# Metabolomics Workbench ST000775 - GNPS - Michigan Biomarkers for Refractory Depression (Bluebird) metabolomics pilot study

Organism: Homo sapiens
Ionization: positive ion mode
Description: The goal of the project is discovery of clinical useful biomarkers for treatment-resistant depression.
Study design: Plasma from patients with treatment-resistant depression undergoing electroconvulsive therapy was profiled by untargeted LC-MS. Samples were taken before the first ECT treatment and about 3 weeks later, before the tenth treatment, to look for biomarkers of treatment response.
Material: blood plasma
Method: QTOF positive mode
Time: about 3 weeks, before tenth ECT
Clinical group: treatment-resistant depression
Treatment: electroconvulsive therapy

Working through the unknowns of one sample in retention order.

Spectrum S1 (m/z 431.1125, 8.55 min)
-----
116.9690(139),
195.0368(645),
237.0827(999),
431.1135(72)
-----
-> Formula candidates: C21H18F3N4OS+ 0.27. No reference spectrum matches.

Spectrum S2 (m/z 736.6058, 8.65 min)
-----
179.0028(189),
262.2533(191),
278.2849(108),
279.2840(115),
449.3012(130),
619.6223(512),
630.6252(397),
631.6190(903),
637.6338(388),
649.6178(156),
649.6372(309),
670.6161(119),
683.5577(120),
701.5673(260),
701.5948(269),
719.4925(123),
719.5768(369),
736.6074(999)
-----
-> Ion formula probably C42H83NNaO7+. This ion alone may not settle the call.

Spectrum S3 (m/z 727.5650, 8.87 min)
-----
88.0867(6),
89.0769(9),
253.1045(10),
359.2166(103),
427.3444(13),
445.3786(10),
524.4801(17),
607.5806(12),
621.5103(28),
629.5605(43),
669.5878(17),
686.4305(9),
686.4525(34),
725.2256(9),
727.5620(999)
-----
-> Ion formula probably C47H76NaO4+. This ion alone may not settle the call.

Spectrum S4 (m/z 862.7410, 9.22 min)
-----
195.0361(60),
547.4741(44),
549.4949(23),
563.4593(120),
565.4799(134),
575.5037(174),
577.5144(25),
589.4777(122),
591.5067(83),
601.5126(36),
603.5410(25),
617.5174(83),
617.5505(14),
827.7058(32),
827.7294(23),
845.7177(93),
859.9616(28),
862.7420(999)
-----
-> Ion formula probably C53H98NO7+. What was isolated is the M+2 isotope of that ion.

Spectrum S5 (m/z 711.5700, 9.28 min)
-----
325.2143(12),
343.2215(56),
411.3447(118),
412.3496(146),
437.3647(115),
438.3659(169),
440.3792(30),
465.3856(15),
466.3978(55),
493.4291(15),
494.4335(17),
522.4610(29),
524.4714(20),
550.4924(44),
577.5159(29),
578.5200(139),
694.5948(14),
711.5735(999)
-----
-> Ion formula probably C47H76NaO3+. This ion alone may not settle the call.

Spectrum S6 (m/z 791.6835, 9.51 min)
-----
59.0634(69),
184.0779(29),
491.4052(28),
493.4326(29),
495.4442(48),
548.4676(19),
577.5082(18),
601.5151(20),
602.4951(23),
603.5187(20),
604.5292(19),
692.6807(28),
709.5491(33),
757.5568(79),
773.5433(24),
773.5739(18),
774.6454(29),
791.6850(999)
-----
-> Ion formula probably C48H91N2O6+. This ion alone may not settle the call.

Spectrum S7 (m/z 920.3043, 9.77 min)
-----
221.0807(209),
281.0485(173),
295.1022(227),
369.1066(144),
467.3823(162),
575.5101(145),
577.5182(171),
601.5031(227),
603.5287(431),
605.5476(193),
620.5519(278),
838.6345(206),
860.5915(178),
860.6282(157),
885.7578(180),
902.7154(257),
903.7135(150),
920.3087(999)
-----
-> Reads as siloxane background ion. This scan alone may not settle the call.

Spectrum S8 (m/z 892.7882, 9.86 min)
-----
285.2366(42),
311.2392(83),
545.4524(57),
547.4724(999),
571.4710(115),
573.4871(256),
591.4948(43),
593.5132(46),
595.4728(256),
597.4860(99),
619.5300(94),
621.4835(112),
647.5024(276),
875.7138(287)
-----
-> Ion formula probably C55H106NO7+.

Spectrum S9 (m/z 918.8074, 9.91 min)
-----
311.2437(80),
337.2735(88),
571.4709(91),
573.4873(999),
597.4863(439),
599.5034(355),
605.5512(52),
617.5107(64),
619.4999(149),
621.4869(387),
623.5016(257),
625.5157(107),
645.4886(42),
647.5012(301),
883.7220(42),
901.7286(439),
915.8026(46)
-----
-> Ion formula probably C57H108NO7+.

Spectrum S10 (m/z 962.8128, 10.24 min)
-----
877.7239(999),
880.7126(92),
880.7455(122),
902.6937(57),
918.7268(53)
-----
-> Ion formula probably C62H108NO6+.
Peaks:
- 877.7239: C56H95NO6+•
- 880.7455: C56H98NO6+ loss of C6H10

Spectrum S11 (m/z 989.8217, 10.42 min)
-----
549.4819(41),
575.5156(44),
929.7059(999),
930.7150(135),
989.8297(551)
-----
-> Ion formula probably C63H109N2O6+. This ion alone may not settle the call. Much of the strong signal is not assigned to this ion.

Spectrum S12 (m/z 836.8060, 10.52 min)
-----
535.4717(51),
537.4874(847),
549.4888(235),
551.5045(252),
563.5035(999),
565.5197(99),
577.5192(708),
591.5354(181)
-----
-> Ion formula probably C53H106NO5+. Much of the strong signal is not assigned to this ion.

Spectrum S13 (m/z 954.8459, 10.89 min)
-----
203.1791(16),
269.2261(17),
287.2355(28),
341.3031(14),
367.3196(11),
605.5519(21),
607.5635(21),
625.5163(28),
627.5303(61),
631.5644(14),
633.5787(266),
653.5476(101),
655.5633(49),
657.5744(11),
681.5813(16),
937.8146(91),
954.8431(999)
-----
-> Ion formula probably C59H113NNaO6+. This ion alone may not settle the call.
Peaks:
- 287.2355: C18H32NaO+
- 607.5635: C37H76NaO4+
- 625.5163: C39H70NaO4+
- 627.5303: C39H72NaO4+
- 633.5787: C39H78NaO4+
- 653.5476: C41H74NaO4+
- 655.5633: C41H76NaO4+
- 681.5813: C43H78NaO4+
- 954.8431: precursor

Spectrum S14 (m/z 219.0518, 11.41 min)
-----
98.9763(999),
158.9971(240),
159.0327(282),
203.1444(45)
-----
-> Reads as metal adduct ion.

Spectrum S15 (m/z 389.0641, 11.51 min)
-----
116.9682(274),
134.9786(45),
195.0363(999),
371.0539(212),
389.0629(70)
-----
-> The ion at 195.0363 would be the monomer if this is a proton-bound dimer. Mass differences fit H2O to 371.0539. No confident formula. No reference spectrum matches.
